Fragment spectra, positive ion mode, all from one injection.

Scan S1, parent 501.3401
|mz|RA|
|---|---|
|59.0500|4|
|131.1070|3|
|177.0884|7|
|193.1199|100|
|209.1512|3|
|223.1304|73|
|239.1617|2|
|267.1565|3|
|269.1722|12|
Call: Ranked ion formulas (unconfirmed): C25H50NaO8+ (100% of fragment height). Retention time: 8.0 min.

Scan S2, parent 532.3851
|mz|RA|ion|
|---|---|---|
|57.0707|39|C4H9+ (piece *C(C)(C)C)|
|87.0447|11|C4H7O2+|
|89.0603|100||
|121.0651|27|C8H9O+|
|133.0861|97||
|165.0911|37|C10H13O2+|
|177.1124|36||
|209.1174|21|C12H17O3+|
|233.1903|29|C16H25O+ (piece *CCOc1ccc(C(C)(C)CC(C)(C)C)cc1)|
|277.2164|60|C18H29O2+ (piece *CCOCCOc1ccc(C(C)(C)CC(C)(C)C)cc1)|
|321.2426|13||
|403.2328|47|C20H35O8+ (piece *c1ccc(OCCOCCOCCOCCOCCOCCOCCO)cc1)|
|515.3584|48|C28H51O8+ (NH3 lost)|
|532.3861|12|C28H54NO8+ precursor|
Call: [M+NH4]+ of C28H50O8, probably CC(C)(C)CC(C)(C)c1ccc(OCCOCCOCCOCCOCCOCCOCCO)cc1. Class: Benzene and substituted derivatives. Retention time: 8.2 min.
Structure candidates for C28H50O8 [M+NH4]+, most likely first: CC(C)(C)CC(C)(C)c1ccc(OCCOCCOCCOCCOCCOCCOCCO)cc1, p=0.79 | none of these, p=0.21

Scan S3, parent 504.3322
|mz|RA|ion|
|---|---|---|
|71.0863|10|C5H11+|
|81.0706|9|C6H9+|
|89.0604|9||
|177.0547|100|C10H9O3+|
|177.0883|15||
|178.0582|36||
|178.0921|9||
|191.1067|77|C12H15O2+|
|195.0653|30|C10H11O4+|
|196.0684|14||
|233.2279|9||
|250.2525|11|C17H32N+|
|444.3827|21||
|486.3936|12||
Call: Tentative composition C29H46NO6+. Retention time: 8.1 min.

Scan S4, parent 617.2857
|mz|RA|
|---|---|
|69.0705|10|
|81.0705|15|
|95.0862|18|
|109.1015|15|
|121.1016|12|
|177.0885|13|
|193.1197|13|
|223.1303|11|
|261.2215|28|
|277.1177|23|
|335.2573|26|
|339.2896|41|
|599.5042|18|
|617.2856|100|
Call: By mass alone: 121.1016 C9H13+, 109.1015 C8H13+, 95.0862 C7H11+, 81.0705 C6H9+, 69.0705 C5H9+. Retention time: 8.1 min.

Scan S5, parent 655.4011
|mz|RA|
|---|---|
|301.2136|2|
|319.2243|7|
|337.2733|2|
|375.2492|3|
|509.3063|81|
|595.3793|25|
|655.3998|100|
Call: Neutral losses: C2H4O2 to 595.3793. Ranked ion formulas (unconfirmed): C30H59N2O13+ (96% of fragment height). Retention time: 8.1 min.

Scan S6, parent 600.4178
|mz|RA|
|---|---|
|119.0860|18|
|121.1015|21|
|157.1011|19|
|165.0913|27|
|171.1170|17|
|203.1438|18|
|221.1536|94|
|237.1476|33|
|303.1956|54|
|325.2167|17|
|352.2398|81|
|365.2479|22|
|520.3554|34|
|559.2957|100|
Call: By mass alone: 171.1170 C13H15+, 157.1011 C12H13+, 121.1015 C9H13+, 119.0860 C9H11+. Retention time: 8.0 min.

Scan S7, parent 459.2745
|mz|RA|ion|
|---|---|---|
|135.0806|16|C9H11O+|
|173.0963|14|C12H13O+|
|191.1068|100|C12H15O2+ (piece *C(C)(C)c1ccc(OCC2CO2)cc1)|
|235.1332|3||
|253.1435|2||
|309.2063|6|C18H29O4+ (piece *C(C)(C)c1ccc(OCC(O)COCCOCCCC)cc1)|
|323.1643|6||
Call: [M+H]+ of C27H38O6, probably CCCCOCCOCC(O)COc1ccc(C(C)(C)c2ccc(OCC3CO3)cc2)cc1. Retention time: 8.1 min.
Structure candidates for C27H38O6 [M+H]+, most likely first: CCCCOCCOCC(O)COc1ccc(C(C)(C)c2ccc(OCC3CO3)cc2)cc1, p=0.71 | none of these, p=0.29

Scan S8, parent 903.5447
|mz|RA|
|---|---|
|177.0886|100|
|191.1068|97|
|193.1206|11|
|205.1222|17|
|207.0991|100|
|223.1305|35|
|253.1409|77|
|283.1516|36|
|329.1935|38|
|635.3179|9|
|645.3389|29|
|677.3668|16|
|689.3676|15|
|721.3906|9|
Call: Unknown. Retention time: 8.3 min.

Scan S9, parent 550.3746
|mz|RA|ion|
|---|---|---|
|75.0449|3||
|131.1069|6|C7H15O2+|
|135.0807|30|C9H11O+|
|173.0963|11|C12H13O+|
|175.1119|3||
|191.1067|3||
|209.1174|3||
|235.1331|3||
|253.1437|4|C14H21O4+|
|265.1800|100|C16H25O3+|
|309.2064|12|C18H29O4+|
Call: [M+NH4]+ of C31H48O7; best candidate, uncertain: CCCCOCCOCC(O)COc1ccc(C(C)(C)c2ccc(OCC(O)COCCCC)cc2)cc1. Retention time: 8.4 min.
Structure candidates for C31H48O7 [M+NH4]+, most likely first: CCCCOCCOCC(O)COc1ccc(C(C)(C)c2ccc(OCC(O)COCCCC)cc2)cc1, p=0.65 | CC(C)COCCOCC(O)COc1ccc(C(C)(C)c2ccc(OCC(O)COCC(C)C)cc2)cc1 (in silico), p=0.03 | none of these, p=0.32

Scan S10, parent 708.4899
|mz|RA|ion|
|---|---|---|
|57.0708|33|C4H9+|
|87.0447|21|C4H7O2+|
|89.0603|100|C4H9O2+|
|121.0652|10|C8H9O+|
|131.0704|10|C6H11O3+|
|133.0862|79|C6H13O3+|
|147.0806|9|C10H11O+|
|165.0913|14|C10H13O2+|
|177.1125|26|C8H17O4+|
|233.1902|24|C16H25O+|
|277.2164|49|C18H29O2+|
|321.2423|9|C20H33O3+|
|691.4637|9|C36H67O12+ (NH3 lost)|
|708.4890|11|C36H70NO12+ precursor|
Call: [M+NH4]+ of C36H66O12; best candidate, uncertain: Octoxynol-11, CC(C)(C)CC(C)(C)c1ccc(OCCOCCOCCOCCOCCOCCOCCOCCOCCOCCOCCO)cc1. Retention time: 8.1 min.
Structure candidates for C36H66O12 [M+NH4]+, most likely first: Octoxynol-11, CC(C)(C)CC(C)(C)c1ccc(OCCOCCOCCOCCOCCOCCOCCOCCOCCOCCOCCO)cc1, p=0.57 | CCCCCCCCc1ccc(OCCOCCOCCOCCOCCOCCOCCOCCOCCOCCOCCO)cc1, p=0.08 | none of these, p=0.35

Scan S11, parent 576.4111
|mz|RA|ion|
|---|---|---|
|57.0707|39|C4H9+|
|87.0446|14|C4H7O2+|
|89.0603|100|C4H9O2+|
|121.0651|19|C8H9O+|
|133.0861|94|C6H13O3+|
|147.0805|9|C10H11O+|
|165.0912|29|C10H13O2+|
|177.1124|34|C8H17O4+|
|209.1173|14|C12H17O3+|
|233.1902|29|C16H25O+|
|277.2166|61|C18H29O2+|
|321.2427|11||
|447.2594|21|C22H39O9+ (C8H19N lost)|
|559.3846|32|C30H55O9+ (NH3 lost)|
Call: [M+NH4]+ of C30H54O9; best candidate, uncertain: Anapoe-X-114, CC(C)(C)CC(C)(C)c1ccc(OCCOCCOCCOCCOCCOCCOCCOCCO)cc1. Retention time: 8.2 min.
Structure candidates for C30H54O9 [M+NH4]+, most likely first: Anapoe-X-114, CC(C)(C)CC(C)(C)c1ccc(OCCOCCOCCOCCOCCOCCOCCOCCO)cc1, p=0.54 | CCCCCCCCc1ccc(OCCOCCOCCOCCOCCOCCOCCOCCO)cc1, p=0.11 | none of these, p=0.35

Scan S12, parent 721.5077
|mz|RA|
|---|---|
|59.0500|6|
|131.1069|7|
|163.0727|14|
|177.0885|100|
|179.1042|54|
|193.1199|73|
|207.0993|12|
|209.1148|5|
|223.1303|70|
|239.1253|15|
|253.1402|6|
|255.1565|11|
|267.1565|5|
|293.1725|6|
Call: By mass alone: 131.1069 C7H15O2+, 59.0500 C3H7O+. Ranked ion formulas (unconfirmed): C36H74NaO12+ (100% of fragment height). Retention time: 8.3 min.

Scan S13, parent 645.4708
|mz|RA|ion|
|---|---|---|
|209.1147|1|C10H18NaO3+|
|263.1619|1|C14H24NaO3+|
|313.2733|2|C19H37O3+|
|315.1945|1||
|333.2038|16|C18H30NaO4+|
|389.2300|8|C21H34NaO5+|
|407.2767|3|C22H40NaO5+|
|463.3396|1|C26H48NaO5+ (C11H18O2 lost)|
|518.3943|5||
|547.3981|1||
|559.3975|16||
|599.4285|3|C35H60NaO6+ (C2H6O lost)|
|627.4554|3||
|645.4713|100|C37H66NaO7+ precursor|
Call: Likely formula C37H66O7 ([M+Na]+, ion C37H66NaO7+). Class: Glycerolipids. Retention time: 8.0 min.

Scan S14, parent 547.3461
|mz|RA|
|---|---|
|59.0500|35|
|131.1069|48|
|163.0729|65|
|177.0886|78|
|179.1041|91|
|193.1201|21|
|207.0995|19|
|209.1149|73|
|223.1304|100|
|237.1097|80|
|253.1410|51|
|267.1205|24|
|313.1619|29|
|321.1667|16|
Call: By mass alone: 131.1069 C7H15O2+, 59.0500 C3H7O+. Retention time: 8.2 min.

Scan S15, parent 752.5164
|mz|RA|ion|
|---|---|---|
|57.0708|39|C4H9+ (piece *C(C)(C)C)|
|87.0446|25|C4H7O2+|
|89.0603|100|C4H9O2+ (piece *CCOCCO)|
|121.0651|13|C8H9O+|
|131.0704|12|C6H11O3+|
|133.0862|90|C6H13O3+ (piece *CCOCCOCCO)|
|147.0809|9|C10H11O+|
|165.0913|13|C10H13O2+|
|175.0973|8|C8H15O4+|
|177.1124|31|C8H17O4+ (piece *CCOCCOCCOCCO)|
|233.1901|29|C16H25O+ (piece *CCOc1ccc(C(C)(C)CC(C)(C)C)cc1)|
|259.2055|6|C18H27O+|
|277.2164|48|C18H29O2+ (piece *CCOCCOc1ccc(C(C)(C)CC(C)(C)C)cc1)|
|321.2444|8|C20H33O3+ (piece *CCOCCOCCOc1ccc(C(C)(C)CC(C)(C)C)cc1)|
Call: [M+NH4]+ of C38H70O13, probably CC(C)(C)CC(C)(C)c1ccc(OCCOCCOCCOCCOCCOCCOCCOCCOCCOCCOCCOCCO)cc1. Retention time: 8.1 min.
Structure candidates for C38H70O13 [M+NH4]+, most likely first: CC(C)(C)CC(C)(C)c1ccc(OCCOCCOCCOCCOCCOCCOCCOCCOCCOCCOCCOCCO)cc1, p=0.74 | CCCCCCCCc1ccc(OCCOCCOCCOCCOCCOCCOCCOCCOCCOCCOCCOCCO)cc1, p=0.04 | none of these, p=0.22

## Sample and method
Organism or sample type: Oenothera biennis
Mass spectrometer: Orbitrap Fusion
Setting: botanical garden, adult live plants
Material: stem
Data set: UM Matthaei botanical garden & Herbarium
